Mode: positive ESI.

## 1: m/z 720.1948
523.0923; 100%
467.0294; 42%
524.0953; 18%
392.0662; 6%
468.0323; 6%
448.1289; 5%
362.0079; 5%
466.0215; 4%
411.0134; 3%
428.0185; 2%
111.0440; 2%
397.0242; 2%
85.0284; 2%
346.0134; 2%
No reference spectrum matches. Formula candidates: C22H43NO23P+, score 0.09. Retention time: 5.4 min.

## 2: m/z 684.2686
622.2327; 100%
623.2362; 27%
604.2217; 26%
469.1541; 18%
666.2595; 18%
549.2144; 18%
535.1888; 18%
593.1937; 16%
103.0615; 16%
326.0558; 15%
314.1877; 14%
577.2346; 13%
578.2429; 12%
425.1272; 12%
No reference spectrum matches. Formula: undetermined. Losses from the precursor: H2O to 666.2595. Retention time: 5.4 min.

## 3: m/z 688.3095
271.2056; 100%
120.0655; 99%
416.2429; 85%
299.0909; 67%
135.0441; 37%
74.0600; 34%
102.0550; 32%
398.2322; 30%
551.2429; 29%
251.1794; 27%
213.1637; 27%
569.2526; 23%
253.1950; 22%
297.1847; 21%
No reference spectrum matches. Formula candidates: C32H51NO13P+, score 0.74; C39H46NO10+, score 0.13. Assuming C32H51NO13P+: peaks explained: 569.2526 C28H42O10P+, 416.2429 C24H34NO5+, 398.2322 C24H32NO4+, 299.0909 C17H15O5+, 297.1847 C20H25O2+, 271.2056 C19H27O+, 253.1950 C19H25+, 251.1794 C19H23+, 213.1637 C16H21+, 135.0441 C8H7O2+, 120.0655 C4H10NO3+, 102.0550 C4H8NO2+, 74.0600 C3H8NO+. Retention time: 5.4 min.

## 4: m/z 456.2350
456.2353; 100% = C24H35NNaO6+ (precursor)
142.0475; 12% = C4H9NNaO3+
438.2244; 8% = C24H33NNaO5+
311.1981; 7% = C19H28NaO2+
309.1421; 6%
436.6622; 4%
394.2376; 3%
321.1415; 3%
315.0318; 3%
86.0964; 2% = C5H12N+
212.0894; 2% = C8H15NNaO4+
355.1877; 2% = C20H28NaO4+
412.2088; 2% = C22H31NNaO5+
337.1774; 2% = C20H26NaO3+
C24H35NNaO6+; most likely C24H35NO6 as [M+Na]+. No structure assigned. This scan alone may not settle the call. Retention time: 5.4 min.

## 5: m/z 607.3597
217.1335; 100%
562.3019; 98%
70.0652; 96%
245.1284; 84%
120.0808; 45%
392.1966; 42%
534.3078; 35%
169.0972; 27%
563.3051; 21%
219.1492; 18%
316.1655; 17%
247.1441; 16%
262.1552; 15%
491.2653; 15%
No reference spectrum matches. Formula candidates: C33H47N6O5+, score 0.09. Losses from the precursor: C2H7N to 562.3019. Small ions: 169.0972 C8H13N2O2+, 120.0808 C8H10N+, 70.0652 C4H8N+. Retention time: 5.4 min.

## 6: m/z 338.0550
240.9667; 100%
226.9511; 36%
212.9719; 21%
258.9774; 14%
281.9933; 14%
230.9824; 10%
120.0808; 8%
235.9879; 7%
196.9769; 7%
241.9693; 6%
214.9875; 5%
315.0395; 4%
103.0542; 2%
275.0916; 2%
Reads as inorganic or metal-containing ion. Retention time: 5.5 min.

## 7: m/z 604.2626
604.2627; 100% = C31H39N3NaO8+ (precursor)
309.1419; 72% = C13H22N2NaO5+
457.1943; 66% = C22H30N2NaO7+
212.0893; 27% = C8H15NNaO4+
458.1976; 8%
138.0526; 5% = C5H9NNaO2+
310.1451; 4%
357.1417; 4% = C17H22N2NaO5+
209.0895; 2%
504.2097; 2%
189.0522; 2%
237.0844; 1%
433.1734; 1%
385.1373; 1%
C31H39N3NaO8+; most likely C31H39N3O8 as [M+Na]+. No structure assigned. Retention time: 5.5 min.

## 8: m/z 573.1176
573.1179; 100% = C34H21O9+ (precursor)
315.0650; 85% = C20H11O4+
287.0703; 64% = C19H11O3+
316.0708; 25%
555.1075; 15% = C34H19O8+
288.0739; 8%
537.0968; 5%
545.1240; 5% = C33H21O8+
259.0578; 4%
271.0597; 3%
165.0884; 3%
556.1117; 3%
436.6621; 3%
301.0857; 3%
Tentative composition C34H21O9+. Another ion of the same compound would help confirm this. Retention time: 5.5 min.

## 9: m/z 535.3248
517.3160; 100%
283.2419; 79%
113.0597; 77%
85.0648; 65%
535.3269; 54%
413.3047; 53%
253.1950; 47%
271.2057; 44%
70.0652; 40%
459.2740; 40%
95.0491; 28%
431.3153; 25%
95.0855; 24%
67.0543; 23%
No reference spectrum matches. Formula candidates: C29H44N4NaO4+, score 0.13. Small ions: 113.0597 C6H9O2+, 95.0855 C7H11+, 95.0491 C6H7O+, 85.0648 C5H9O+, 70.0652 C4H8N+, 67.0543 C5H7+. Retention time: 5.5 min.

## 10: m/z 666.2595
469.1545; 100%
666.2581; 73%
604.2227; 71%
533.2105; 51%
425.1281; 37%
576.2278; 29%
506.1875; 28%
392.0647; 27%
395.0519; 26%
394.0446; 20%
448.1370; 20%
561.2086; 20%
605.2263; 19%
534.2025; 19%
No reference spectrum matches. Formula: undetermined. Retention time: 5.5 min.

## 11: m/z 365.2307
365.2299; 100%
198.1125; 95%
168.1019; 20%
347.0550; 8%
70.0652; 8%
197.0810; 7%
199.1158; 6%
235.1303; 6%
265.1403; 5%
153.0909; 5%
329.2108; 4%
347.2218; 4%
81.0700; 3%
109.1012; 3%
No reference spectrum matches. Formula: undetermined. Small ions: 70.0652 C4H8N+. Retention time: 5.5 min.

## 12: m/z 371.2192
371.2186; 100% = C21H32NaO4+ (precursor)
163.0365; 37% = C7H8NaO3+
138.0550; 33%
231.1719; 23% = C14H24NaO+
182.0811; 9%
344.2218; 8%
210.1125; 8%
129.0546; 5% = C6H9O3+
147.0651; 5% = C6H11O4+
300.1958; 4%
111.0441; 3% = C6H7O2+
173.1325; 3% = C13H17+
105.0699; 3% = C8H9+
161.1324; 3% = C12H17+
C21H32NaO4+; most likely C21H32O4 as [M+Na]+. No structure assigned. This scan alone may not settle the call. Retention time: 5.5 min.

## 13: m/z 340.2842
62.0603; 100% = C2H8NO+
299.1617; 66%
242.9704; 19%
95.0855; 19% = C7H11+
81.0699; 17% = C6H9+
322.2741; 15% = C20H36NO2+
109.1013; 12% = C8H13+
121.1011; 10% = C9H13+
107.0856; 10% = C8H11+
173.0597; 10%
300.1651; 9%
93.0699; 9% = C7H9+
67.0543; 9% = C5H7+
241.9696; 8%
C20H38NO3+; most likely C20H37NO3 as [M+H]+. No structure assigned. Class: Organonitrogen compounds. Retention time: 5.5 min.

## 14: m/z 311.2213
293.2129; 100%
275.2008; 90% = C18H27O2+
81.0699; 70% = C6H9+
95.0855; 59% = C7H11+
93.0699; 46% = C7H9+
67.0544; 45% = C5H7+
159.1168; 44% = C12H15+
213.9745; 42%
135.1168; 42% = C10H15+
231.9850; 42%
221.1535; 41% = C14H21O2+
133.1013; 41% = C10H13+
99.0804; 40% = C6H11O+
121.1012; 39% = C9H13+
Ion formula C18H31O4+; adduct and structure open. Retention time: 5.5 min.

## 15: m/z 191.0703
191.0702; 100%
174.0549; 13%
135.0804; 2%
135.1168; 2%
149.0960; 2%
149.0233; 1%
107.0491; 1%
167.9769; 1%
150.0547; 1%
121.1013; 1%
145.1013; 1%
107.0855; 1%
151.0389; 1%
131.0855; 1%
Likely calcium adduct ion: CaC5H15N2O3+. Retention time: 5.5 min.

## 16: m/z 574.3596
70.0652; 100% = C4H8N+
529.3022; 87% = C28H41N4O6+
309.1420; 62%
501.3071; 59% = C27H41N4O5+
183.1493; 57% = C10H19N2O+
269.1496; 49% = C13H21N2O4+
382.2333; 47% = C19H32N3O5+
457.1941; 35%
212.0893; 30%
557.1078; 29%
211.1442; 28% = C11H19N2O2+
387.2275; 26% = C22H31N2O4+
438.1995; 25%
120.0807; 21% = C8H10N+
Tentative composition C30H48N5O6+. Retention time: 5.5 min.

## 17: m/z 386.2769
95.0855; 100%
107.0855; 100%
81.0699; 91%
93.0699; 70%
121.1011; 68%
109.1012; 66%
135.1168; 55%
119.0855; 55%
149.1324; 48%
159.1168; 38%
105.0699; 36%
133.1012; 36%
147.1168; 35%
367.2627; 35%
C25H37O3+; most likely C25H38O4 as [M+H-H2O]+. No structure assigned. The selected precursor is its M+1 isotope peak. Retention time: 5.5 min.

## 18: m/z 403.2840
386.1960; 100%
152.0342; 72%
95.0855; 72% = C7H11+
358.2009; 62%
196.0604; 61%
81.0699; 56% = C6H9+
107.0855; 51% = C8H11+
121.1012; 49% = C9H13+
385.2733; 44% = C25H37O3+
367.2627; 40% = C25H35O2+
135.1168; 39% = C10H15+
93.0699; 39% = C7H9+
109.1012; 38% = C8H13+
152.0704; 37%
Ion formula C25H39O4+; adduct and structure open. Retention time: 5.6 min.

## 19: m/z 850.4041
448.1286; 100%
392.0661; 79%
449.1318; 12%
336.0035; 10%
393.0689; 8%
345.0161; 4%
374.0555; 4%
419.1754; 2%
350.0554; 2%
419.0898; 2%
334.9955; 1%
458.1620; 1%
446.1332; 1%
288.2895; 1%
Tentative composition C46H60NO14+. Another ion of the same compound would help confirm this. Retention time: 5.6 min.

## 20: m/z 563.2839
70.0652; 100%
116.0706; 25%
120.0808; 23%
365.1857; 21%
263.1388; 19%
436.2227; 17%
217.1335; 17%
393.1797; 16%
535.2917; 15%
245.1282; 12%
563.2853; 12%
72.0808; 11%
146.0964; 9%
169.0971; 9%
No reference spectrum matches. Formula: undetermined. Small ions: 169.0971 C8H13N2O2+, 146.0964 C10H12N+, 120.0808 C8H10N+, 116.0706 C5H10NO2+, 72.0808 C4H10N+, 70.0652 C4H8N+. Retention time: 5.6 min.

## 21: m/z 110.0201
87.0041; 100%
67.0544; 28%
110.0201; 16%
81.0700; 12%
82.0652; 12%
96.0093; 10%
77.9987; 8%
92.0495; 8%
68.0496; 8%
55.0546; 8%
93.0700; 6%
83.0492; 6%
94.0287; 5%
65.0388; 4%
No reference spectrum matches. Formula: undetermined. Retention time: 5.6 min.

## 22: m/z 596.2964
70.0652; 100% = C4H8N+
411.1913; 43% = C23H27N2O5+
84.0808; 23% = C5H10N+
425.2069; 9% = C24H29N2O5+
412.1944; 5%
116.0706; 4% = C5H10NO2+
58.0654; 4%
264.1231; 3%
158.1176; 3%
120.0808; 3%
105.0699; 3%
146.0601; 3%
71.0685; 2%
268.1334; 2%
Tentative composition C30H43N3NaO8+. Another ion of the same compound would help confirm this. Retention time: 5.6 min.

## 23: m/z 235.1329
235.1330; 100% = C14H19O3+ (precursor)
217.0859; 49%
191.0702; 37% = C11H11O3+
175.1117; 31% = C12H15O+
159.1167; 29% = C12H15+
189.1274; 24% = C13H17O+
157.1011; 22% = C12H13+
203.1066; 21% = C13H15O2+
189.0911; 19% = C12H13O2+
185.0961; 18% = C13H13O+
161.0960; 18% = C11H13O+
175.0754; 17% = C11H11O2+
191.1429; 16% = C13H19O+
119.0855; 15% = C9H11+
C14H19O3+; most likely C14H18O3 as [M+H]+. No structure assigned. Retention time: 5.6 min.
Ranked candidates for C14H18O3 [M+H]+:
- Phomenin B, CC=C(C)C=C(C)c1cc(OC)c(C)c(=O)o1, p=28%
- CC=C(C)C=C(C)c1oc(=O)cc(OC)c1C, p=14%
- CCC=C(C)C=Cc1cc(OC)c(C)c(=O)o1, p=4%
- something else, p=54%

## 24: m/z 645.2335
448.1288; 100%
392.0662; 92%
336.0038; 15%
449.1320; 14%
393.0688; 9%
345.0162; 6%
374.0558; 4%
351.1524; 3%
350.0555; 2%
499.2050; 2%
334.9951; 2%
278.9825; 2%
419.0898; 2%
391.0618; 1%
Tentative composition C33H39O13+. The selected precursor is its M+2 isotope peak. Retention time: 5.6 min.

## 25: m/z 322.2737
62.0603; 100% = C2H8NO+
322.2740; 30% = C20H36NO2+ (precursor)
95.0855; 11% = C7H11+
81.0699; 10% = C6H9+
261.2212; 7% = C18H29O+
67.0544; 6% = C5H7+
121.1012; 6% = C9H13+
109.1012; 6% = C8H13+
93.0699; 6% = C7H9+
107.0856; 6% = C8H11+
243.2105; 6% = C18H27+
135.1169; 4% = C10H15+
177.1637; 4% = C13H21+
79.0542; 4%
A weak lead: NAE 18:3, C20H35NO2, [M+H]+. Retention time: 5.6 min.

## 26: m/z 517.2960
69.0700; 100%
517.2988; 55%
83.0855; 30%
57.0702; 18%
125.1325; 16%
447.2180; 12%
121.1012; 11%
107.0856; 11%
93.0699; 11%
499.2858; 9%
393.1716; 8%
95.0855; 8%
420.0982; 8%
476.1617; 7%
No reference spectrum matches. Formula candidates: C33H41O5+, score 0.48. Small ions: 125.1325 C9H17+, 121.1012 C9H13+, 107.0856 C8H11+, 95.0855 C7H11+, 93.0699 C7H9+, 83.0855 C6H11+, 69.0700 C5H9+, 57.0702 C4H9+. Retention time: 5.6 min.

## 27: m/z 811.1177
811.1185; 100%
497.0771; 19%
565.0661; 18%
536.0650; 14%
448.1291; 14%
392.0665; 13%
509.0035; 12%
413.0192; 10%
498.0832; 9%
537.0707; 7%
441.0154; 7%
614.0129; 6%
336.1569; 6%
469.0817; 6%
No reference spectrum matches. Formula: undetermined. Retention time: 5.6 min.

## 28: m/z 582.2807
70.0652; 100% = C4H8N+
411.1912; 41% = C23H27N2O5+
412.1942; 5%
120.0808; 4% = C8H10N+
116.0706; 3%
264.1230; 3%
71.0685; 3%
146.0599; 2%
105.0699; 2%
268.1334; 2%
144.1020; 2%
463.1946; 2%
250.1228; 2%
365.1860; 1%
Tentative composition C31H40N3O8+. Another ion of the same compound would help confirm this. Retention time: 5.6 min.

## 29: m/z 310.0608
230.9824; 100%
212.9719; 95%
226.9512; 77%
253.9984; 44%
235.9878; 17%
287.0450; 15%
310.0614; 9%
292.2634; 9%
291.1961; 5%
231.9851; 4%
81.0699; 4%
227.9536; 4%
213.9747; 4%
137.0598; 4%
Reads as inorganic or metal-containing ion. Retention time: 5.6 min.

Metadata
Sample origin: Alternaria
MS platform: Q Exactive
Method: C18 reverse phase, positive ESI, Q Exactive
Material: fungal culture extract
Extract: ethyl acetate
Time: 3 weeks
Data set: Chemical and Genetic Fungal Diversity
